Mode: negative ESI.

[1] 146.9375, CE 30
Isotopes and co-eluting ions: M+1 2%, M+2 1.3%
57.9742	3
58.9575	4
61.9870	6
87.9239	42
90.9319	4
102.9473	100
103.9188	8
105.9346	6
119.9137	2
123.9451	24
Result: Likely inorganic or metal-containing ion. Observed at 3.1 min.

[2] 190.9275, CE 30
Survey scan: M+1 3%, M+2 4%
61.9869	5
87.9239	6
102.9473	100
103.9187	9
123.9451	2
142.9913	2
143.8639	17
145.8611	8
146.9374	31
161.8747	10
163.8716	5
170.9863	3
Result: Likely inorganic or metal-containing ion. Observed at 3.1 min.

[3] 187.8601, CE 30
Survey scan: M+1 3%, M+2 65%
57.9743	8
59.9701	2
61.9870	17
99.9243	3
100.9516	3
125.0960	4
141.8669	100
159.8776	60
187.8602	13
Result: Likely inorganic or metal-containing ion. Observed at 3.1 min.

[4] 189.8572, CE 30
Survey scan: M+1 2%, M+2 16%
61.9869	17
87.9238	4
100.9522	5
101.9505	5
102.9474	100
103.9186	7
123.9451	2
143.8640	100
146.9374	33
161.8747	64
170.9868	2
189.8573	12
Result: Likely inorganic or metal-containing ion. Observed at 3.1 min.

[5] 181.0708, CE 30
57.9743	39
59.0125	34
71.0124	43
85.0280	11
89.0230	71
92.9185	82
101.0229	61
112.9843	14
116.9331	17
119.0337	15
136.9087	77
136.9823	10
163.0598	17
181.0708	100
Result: Composition C6H13O6-; not identified further. The spectrum may be mixed. Observed at 3.1 min.

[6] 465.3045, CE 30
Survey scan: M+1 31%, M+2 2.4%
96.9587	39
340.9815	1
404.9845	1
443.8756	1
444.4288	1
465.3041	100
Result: Likely formula C27H46O4S ([M-H]-, ion C27H45O4S-). Observed at 3.2 min.

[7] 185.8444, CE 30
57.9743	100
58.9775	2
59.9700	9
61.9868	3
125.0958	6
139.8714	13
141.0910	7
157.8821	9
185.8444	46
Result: Likely inorganic or metal-containing ion. Observed at 3.2 min.

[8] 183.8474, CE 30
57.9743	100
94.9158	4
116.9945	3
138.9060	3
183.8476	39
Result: Likely inorganic or metal-containing ion. Observed at 3.2 min.

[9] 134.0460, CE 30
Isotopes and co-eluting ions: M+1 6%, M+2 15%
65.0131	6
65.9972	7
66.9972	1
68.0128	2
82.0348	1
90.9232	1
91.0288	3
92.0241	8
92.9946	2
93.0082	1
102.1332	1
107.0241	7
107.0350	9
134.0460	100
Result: Precursor loses HCN to 107.0350. By mass alone: 107.0350 C3H7O4-. Observed at 3.3 min.

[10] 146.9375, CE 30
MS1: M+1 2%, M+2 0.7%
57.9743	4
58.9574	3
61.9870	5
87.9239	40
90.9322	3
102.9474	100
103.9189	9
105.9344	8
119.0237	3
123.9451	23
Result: Likely inorganic or metal-containing ion. Observed at 3.3 min.

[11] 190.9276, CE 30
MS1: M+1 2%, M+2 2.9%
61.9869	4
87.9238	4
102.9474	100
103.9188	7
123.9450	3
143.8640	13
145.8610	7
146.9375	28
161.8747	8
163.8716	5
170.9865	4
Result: Likely inorganic or metal-containing ion. Observed at 3.3 min.

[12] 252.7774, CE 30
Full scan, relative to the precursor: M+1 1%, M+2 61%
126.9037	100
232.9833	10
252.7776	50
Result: Likely inorganic or metal-containing ion. Observed at 3.3 min.

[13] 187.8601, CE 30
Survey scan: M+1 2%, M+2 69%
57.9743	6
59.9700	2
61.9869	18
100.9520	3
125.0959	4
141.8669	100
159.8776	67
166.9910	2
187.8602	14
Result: Likely inorganic or metal-containing ion. Observed at 3.3 min.

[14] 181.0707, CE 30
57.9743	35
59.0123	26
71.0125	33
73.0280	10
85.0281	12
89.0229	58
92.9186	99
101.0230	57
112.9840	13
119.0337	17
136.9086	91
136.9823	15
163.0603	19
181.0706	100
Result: Composition C6H13O6-; not identified further. The spectrum may be mixed. Observed at 3.5 min.

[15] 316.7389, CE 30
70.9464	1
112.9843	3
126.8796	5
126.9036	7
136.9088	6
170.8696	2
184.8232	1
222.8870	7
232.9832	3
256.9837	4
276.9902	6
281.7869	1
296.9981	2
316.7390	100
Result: Likely inorganic or metal-containing ion. Observed at 3.5 min.

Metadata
Organism or sample type: Homo sapiens
Instrument: Thermo LTQ XL
Sample metadata: material: lung tissue; method: reversed phase C18 UPLC, LTQ XL; chromatography: Reversed phase; ACQUITY UPLC BEH C18 (50 x 2.1mm,1.7um)
Project: Tissue Lipidomic Profiling for Detection of Non-Small Cell Lung Cancer
Repository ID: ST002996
